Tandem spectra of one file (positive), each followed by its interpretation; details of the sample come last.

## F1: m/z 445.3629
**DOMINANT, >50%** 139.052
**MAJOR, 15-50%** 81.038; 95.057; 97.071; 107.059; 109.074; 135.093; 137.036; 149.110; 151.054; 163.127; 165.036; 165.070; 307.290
No confident formula. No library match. Observed at 6.5 min.

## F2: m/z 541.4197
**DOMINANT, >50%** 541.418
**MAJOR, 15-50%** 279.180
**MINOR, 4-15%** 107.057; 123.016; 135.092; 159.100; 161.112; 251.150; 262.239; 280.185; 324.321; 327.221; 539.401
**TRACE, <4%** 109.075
Low-mass fragments fit 135.092 C8H11N2+. No confident formula. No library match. Observed at 6.5 min.

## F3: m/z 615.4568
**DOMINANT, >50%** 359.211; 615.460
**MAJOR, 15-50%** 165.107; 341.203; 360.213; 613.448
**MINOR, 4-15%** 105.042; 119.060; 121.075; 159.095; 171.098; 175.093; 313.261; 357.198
Low-mass fragments fit 119.060 C7H7N2+. No confident formula. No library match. Observed at 6.5 min.

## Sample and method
Organism or sample type: Lyngbya sp.
Acquired on: impact HD
Study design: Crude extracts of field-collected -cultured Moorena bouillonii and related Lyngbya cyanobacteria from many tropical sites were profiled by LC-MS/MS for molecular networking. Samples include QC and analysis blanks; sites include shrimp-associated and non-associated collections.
Setting: Palmyra Atoll
Latitude and longitude as deposited: 5.89 N, 162.10 W
Material: cyanobacterial biomass
Extract: dichloromethane-methanol (2:1)
Study: Moorena bouillonii extracts
Accession: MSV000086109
